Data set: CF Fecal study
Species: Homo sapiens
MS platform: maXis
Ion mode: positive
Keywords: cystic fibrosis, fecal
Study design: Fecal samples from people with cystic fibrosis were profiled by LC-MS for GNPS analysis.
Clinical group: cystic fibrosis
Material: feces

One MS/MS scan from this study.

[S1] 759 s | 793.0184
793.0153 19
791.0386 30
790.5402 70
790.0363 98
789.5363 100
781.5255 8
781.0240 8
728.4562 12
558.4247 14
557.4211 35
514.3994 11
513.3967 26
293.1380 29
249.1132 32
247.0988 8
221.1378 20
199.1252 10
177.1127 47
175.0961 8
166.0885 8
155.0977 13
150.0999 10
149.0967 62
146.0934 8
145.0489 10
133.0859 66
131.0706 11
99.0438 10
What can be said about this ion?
By mass alone: 149.0967 C10H13O+, 131.0706 C6H11O3+.
